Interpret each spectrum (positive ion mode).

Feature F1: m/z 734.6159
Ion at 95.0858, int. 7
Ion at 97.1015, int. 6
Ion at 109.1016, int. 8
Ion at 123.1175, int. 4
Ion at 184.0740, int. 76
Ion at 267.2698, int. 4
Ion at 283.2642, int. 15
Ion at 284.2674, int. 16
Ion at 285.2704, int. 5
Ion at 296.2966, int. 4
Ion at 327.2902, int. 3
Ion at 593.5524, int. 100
Small ions: 109.1016 C8H13+, 97.1015 C7H13+, 95.0858 C7H11+. Retention time: 22.8 min.

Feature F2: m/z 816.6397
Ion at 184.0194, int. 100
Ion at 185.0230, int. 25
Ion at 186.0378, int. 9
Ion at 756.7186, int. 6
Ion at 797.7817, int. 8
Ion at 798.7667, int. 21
Best ion formula, uncertain: C46H89NO8P+. What was isolated is the M+2 isotope of that ion. Retention time: 22.8 min.

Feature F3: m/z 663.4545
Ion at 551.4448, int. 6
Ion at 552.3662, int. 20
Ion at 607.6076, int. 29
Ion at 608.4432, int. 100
Ion formula C42H64O4P+; adduct and structure open. This scan alone may not settle the call. Much of the strong signal is not assigned to this ion. Retention time: 22.5 min.

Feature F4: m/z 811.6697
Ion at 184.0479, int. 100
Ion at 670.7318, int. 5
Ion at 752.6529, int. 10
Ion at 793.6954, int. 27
Best ion formula, uncertain: C47H92N2O6P+. This scan alone may not settle the call. Retention time: 22.6 min.

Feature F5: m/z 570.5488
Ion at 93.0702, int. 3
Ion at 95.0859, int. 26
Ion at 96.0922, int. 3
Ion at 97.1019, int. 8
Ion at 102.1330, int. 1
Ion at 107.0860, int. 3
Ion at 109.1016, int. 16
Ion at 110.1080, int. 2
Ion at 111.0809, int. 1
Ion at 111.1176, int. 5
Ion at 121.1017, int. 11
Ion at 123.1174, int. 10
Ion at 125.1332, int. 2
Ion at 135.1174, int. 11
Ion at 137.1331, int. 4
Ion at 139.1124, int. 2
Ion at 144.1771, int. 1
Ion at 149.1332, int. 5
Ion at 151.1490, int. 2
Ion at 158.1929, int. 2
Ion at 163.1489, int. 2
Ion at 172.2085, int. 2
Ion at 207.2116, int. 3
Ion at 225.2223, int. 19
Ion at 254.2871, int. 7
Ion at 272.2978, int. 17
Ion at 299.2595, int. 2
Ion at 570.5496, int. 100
Best ion formula, uncertain: C35H72NO4+. This scan alone may not settle the call. Retention time: 22.9 min.
Annotated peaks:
m/z 570.5496 C35H72NO4+ (precursor)
m/z 299.2595 C18H35O3+
m/z 225.2223 C15H29O+
m/z 207.2116 C15H27+
m/z 163.1489 C12H19+
m/z 151.1490 C11H19+
m/z 149.1332 C11H17+
m/z 139.1124 C9H15O+
m/z 137.1331 C10H17+
m/z 135.1174 C10H15+
m/z 125.1332 C9H17+
m/z 123.1174 C9H15+
m/z 121.1017 C9H13+
m/z 111.1176 C8H15+
m/z 111.0809 C7H11O+
m/z 109.1016 C8H13+
m/z 107.0860 C8H11+
m/z 97.1019 C7H13+
m/z 95.0859 C7H11+
m/z 93.0702 C7H9+

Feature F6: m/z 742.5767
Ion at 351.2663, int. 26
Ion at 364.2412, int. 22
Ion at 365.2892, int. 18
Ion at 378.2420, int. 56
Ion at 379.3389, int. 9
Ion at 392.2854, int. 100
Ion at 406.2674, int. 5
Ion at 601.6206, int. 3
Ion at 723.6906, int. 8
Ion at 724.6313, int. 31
A weak lead: PC 34:1, C42H82NO8P, [M+H-H2O]+. Retention time: 23.1 min.
Annotated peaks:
m/z 378.2420 C18H37NO5P+
m/z 351.2663 C18H40O4P+

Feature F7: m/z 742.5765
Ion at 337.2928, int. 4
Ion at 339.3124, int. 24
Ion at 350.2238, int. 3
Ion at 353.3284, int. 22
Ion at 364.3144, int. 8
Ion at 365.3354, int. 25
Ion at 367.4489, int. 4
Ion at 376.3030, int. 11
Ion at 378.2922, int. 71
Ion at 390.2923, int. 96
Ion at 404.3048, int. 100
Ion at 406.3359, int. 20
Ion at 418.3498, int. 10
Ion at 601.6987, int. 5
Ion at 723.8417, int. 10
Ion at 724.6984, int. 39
Best ion formula, uncertain: C42H81NO7P+. Class: Glycerophospholipids. Retention time: 22.8 min.

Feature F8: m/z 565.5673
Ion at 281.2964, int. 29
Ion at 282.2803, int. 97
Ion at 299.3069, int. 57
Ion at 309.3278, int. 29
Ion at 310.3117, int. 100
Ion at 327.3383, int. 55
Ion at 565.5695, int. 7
[M+H]+ of C36H72N2O2; probably N-[2-(hexadecanoylamino)ethyl]octadecanamide, CCCCCCCCCCCCCCCCCC(=O)NCCNC(=O)CCCCCCCCCCCCCCC or a near isomer. Class: Fatty Acyls. Retention time: 23.1 min.
Annotated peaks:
m/z 565.5695 C36H73N2O2+ (precursor)
m/z 327.3383 C20H43N2O+
m/z 310.3117 C20H40NO+
m/z 309.3278 C20H41N2+
m/z 299.3069 C18H39N2O+
m/z 282.2803 C18H36NO+
m/z 281.2964 C18H37N2+
Possible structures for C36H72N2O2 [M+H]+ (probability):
N-[2-(hexadecanoylamino)ethyl]octadecanamide, CCCCCCCCCCCCCCCCCC(=O)NCCNC(=O)CCCCCCCCCCCCCCC (0.73)
other (0.27)

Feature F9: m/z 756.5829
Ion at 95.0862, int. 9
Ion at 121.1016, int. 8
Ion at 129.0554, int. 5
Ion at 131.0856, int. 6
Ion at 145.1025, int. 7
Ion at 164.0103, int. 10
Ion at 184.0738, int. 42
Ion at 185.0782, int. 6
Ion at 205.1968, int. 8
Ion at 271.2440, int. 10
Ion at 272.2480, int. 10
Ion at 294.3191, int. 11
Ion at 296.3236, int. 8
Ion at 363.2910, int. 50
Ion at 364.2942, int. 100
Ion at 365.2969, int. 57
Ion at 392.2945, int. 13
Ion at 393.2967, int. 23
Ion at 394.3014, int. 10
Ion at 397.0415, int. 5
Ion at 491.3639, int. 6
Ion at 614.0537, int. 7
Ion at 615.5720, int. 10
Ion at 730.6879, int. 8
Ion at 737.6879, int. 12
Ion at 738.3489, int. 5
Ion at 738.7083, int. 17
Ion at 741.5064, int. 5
Small ions: 131.0856 C10H11+, 129.0554 C6H9O3+, 121.1016 C9H13+, 95.0862 C7H11+. Retention time: 23.0 min.

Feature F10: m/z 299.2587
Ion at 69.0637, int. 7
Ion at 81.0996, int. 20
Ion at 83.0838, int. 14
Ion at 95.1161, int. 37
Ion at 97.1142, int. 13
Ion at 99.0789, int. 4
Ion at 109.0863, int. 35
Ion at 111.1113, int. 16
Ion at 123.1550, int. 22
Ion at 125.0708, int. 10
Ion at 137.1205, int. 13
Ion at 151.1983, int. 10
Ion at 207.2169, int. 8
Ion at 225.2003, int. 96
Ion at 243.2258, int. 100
Best ion formula, uncertain: C18H35O3+. This scan alone may not settle the call. Much of the strong signal is not assigned to this ion. Retention time: 22.9 min.

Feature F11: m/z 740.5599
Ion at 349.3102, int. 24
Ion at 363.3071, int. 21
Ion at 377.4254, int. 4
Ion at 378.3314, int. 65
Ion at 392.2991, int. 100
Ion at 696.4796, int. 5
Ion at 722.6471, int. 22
Ion formula C42H79NO7P+; adduct and structure open. This scan alone may not settle the call. Retention time: 22.5 min.

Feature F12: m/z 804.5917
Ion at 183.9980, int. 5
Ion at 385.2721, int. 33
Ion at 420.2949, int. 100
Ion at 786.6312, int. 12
Best ion formula, uncertain: C47H83NO7P+. Class: Glycerophospholipids. Retention time: 23.0 min.
Annotated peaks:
m/z 385.2721 C18H42O6P+

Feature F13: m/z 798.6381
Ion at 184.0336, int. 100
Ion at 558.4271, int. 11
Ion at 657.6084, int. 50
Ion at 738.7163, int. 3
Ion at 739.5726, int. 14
Best ion formula, uncertain: C46H89NO7P+. This scan alone may not settle the call. Much of the strong signal is not assigned to this ion. Retention time: 23.1 min.

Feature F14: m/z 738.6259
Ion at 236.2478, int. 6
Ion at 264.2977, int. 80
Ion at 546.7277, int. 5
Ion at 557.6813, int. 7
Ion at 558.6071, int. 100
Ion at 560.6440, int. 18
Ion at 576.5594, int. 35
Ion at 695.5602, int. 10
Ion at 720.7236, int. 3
Ion formula C44H84NO7+; adduct and structure open. This scan alone may not settle the call. Retention time: 22.8 min.

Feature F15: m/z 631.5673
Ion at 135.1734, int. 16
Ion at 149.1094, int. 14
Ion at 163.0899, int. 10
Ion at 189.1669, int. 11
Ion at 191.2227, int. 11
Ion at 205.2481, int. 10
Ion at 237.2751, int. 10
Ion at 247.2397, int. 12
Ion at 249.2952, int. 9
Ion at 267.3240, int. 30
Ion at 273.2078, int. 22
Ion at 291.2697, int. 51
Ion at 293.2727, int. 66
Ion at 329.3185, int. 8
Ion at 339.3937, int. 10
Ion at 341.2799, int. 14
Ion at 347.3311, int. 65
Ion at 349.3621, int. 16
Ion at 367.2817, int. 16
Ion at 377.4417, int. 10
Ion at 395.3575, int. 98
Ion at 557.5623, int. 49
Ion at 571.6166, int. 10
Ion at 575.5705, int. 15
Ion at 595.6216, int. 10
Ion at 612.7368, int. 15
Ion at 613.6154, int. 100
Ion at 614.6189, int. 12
Best ion formula, uncertain: C41H75O4+. Much of the strong signal is not assigned to this ion. Retention time: 22.8 min.

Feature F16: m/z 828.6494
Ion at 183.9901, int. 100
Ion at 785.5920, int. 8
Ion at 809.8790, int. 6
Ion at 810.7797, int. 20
Best ion formula, uncertain: C47H91NO8P+. Much of the strong signal is not assigned to this ion. Retention time: 23.0 min.

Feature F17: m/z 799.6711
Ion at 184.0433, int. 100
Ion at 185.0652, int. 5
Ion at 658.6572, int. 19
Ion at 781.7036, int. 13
Lipid PE-Cer 44:2;O2 (C46H91N2O6P, [M+H]+); chains and positions are not fixed. This scan alone may not settle the call. Retention time: 23.0 min.

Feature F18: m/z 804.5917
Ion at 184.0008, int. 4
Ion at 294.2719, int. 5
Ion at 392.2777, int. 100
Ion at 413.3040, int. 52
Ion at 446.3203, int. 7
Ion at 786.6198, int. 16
Best ion formula, uncertain: C47H83NO7P+. This scan alone may not settle the call. Retention time: 22.6 min.

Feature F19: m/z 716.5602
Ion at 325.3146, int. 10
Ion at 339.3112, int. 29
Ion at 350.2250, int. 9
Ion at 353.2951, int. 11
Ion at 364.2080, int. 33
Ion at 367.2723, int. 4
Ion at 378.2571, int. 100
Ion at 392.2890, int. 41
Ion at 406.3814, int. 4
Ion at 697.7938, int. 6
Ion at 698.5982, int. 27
Ion formula C40H79NO7P+; adduct and structure open. This scan alone may not settle the call. Retention time: 22.8 min.

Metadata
Species: Homo sapiens
Acquired on: LTQ Orbitrap Velos
Time: 24 h
Material: cells
Treatment: SARS-CoV-2 infection (USA-WA1/2020)
Strain: HEK293T-ACE2
Data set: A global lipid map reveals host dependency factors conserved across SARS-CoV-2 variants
